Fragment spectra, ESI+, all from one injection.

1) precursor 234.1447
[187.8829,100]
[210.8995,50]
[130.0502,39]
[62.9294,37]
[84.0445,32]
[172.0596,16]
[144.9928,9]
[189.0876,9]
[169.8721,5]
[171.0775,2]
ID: Low-mass fragments fit 130.0502 C5H8NO3+, 84.0445 C4H6NO+. tR 9.8 min.

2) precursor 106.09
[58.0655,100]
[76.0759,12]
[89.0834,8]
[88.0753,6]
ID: No annotation. tR 9.7 min.

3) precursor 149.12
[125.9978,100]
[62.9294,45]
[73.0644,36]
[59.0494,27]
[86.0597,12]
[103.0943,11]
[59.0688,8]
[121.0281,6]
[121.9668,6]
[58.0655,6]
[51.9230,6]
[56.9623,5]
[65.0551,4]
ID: Unassigned. tR 10.5 min.

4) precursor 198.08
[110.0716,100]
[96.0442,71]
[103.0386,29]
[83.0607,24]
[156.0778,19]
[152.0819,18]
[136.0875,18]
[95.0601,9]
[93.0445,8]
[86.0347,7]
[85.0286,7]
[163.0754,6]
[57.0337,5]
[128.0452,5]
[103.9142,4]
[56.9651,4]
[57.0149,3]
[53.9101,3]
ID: Low-mass fragments fit 110.0716 C5H8N3+, 95.0601 C5H7N2+, 93.0445 C5H5N2+, 83.0607 C4H7N2+. tR 9.6 min.

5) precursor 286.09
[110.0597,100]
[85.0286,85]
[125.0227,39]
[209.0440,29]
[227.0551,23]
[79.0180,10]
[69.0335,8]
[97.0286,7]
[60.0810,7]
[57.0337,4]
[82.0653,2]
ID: Low-mass fragments fit 110.0597 C6H8NO+, 97.0286 C5H5O2+, 85.0286 C4H5O2+, 79.0180 C5H3O+, 69.0335 C4H5O+, 60.0810 C3H10N+. tR 9.3 min.

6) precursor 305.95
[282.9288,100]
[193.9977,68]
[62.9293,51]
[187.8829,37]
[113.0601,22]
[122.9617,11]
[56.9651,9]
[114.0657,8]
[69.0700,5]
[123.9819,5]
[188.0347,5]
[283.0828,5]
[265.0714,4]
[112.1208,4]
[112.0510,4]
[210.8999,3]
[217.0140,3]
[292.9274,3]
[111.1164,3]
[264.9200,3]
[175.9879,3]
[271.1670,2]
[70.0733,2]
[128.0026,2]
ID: Low-mass fragments fit 69.0700 C5H9+. tR 8.8 min.

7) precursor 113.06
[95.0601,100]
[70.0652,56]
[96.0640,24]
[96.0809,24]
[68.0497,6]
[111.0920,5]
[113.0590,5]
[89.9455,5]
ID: Low-mass fragments fit 68.0497 C4H6N+. tR 9.0 min.

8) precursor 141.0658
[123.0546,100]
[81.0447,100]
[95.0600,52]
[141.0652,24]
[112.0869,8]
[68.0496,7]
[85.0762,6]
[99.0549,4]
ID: Low-mass fragments fit 95.0600 C5H7N2+, 85.0762 C4H9N2+, 81.0447 C4H5N2+, 68.0496 C4H6N+. tR 9.8 min.

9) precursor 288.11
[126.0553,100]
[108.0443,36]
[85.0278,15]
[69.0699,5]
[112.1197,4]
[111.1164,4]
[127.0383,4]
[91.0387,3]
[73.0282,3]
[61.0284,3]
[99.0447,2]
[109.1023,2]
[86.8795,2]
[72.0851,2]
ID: Low-mass fragments fit 126.0553 C6H8NO2+, 108.0443 C6H6NO+. tR 9.8 min.

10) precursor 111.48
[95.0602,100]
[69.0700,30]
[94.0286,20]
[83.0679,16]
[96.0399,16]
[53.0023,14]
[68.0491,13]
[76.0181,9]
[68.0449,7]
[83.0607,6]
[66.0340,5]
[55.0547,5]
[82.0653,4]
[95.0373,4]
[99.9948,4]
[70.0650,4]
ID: Unknown. tR 8.9 min.

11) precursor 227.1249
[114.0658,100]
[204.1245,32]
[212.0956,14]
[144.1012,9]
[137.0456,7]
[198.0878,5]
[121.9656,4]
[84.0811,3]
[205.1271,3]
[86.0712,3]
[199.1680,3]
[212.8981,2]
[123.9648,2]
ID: Possibly a dimer of the ion at 114.0658. Low-mass fragments fit 137.0456 C5H5N4O+, 114.0658 C4H8N3O+. tR 9.3 min.

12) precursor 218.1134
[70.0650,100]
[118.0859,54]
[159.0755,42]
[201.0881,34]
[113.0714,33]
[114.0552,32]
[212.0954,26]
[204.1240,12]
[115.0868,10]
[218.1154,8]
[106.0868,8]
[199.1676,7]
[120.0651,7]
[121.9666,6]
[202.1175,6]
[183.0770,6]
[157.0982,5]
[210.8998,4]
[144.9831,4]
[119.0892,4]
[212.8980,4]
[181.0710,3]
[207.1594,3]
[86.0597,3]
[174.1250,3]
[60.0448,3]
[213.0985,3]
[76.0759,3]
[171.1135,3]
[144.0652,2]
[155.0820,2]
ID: Low-mass fragments fit 118.0859 C5H12NO2+, 115.0868 C5H11N2O+, 114.0552 C5H8NO2+, 113.0714 C5H9N2O+, 70.0650 C4H8N+. tR 9.8 min.

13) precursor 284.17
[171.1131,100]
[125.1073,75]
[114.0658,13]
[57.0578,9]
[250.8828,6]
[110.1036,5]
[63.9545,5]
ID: Low-mass fragments fit 171.1131 C8H15N2O2+, 125.1073 C7H13N2+, 114.0658 C4H8N3O+. tR 8.9 min.

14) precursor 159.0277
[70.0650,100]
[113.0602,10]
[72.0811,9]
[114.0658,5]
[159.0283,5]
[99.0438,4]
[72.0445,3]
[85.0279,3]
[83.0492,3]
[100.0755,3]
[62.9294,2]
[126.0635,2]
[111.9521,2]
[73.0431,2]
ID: Unassigned. tR 9.3 min.

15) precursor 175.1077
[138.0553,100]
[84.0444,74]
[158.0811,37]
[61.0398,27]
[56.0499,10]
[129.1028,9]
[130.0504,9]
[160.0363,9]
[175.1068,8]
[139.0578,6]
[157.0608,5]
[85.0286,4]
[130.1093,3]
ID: Low-mass fragments fit 158.0811 C7H12NO3+, 130.0504 C5H8NO3+, 84.0444 C4H6NO+, 56.0499 C3H6N+. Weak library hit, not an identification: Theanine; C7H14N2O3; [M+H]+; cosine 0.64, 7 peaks. tR 10.2 min.

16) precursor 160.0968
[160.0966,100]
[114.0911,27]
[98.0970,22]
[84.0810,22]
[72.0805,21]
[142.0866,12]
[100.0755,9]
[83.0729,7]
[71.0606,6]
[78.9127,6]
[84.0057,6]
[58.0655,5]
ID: Low-mass fragments fit 142.0866 C7H12NO2+, 114.0911 C6H12NO+, 100.0755 C5H10NO+, 84.0810 C5H10N+, 72.0805 C4H10N+, 58.0655 C3H8N+. tR 9.9 min.

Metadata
Organism or sample type: Homo sapiens
MS platform: Q Exactive
Clinical group: resistant hypertension patients
Method: pHILIC, Q Exactive, positive mode MS/MS
Extract: chloroform/methanol/water (1:3:1)
Material: urine
Smoking: NonSmoker
Dataset: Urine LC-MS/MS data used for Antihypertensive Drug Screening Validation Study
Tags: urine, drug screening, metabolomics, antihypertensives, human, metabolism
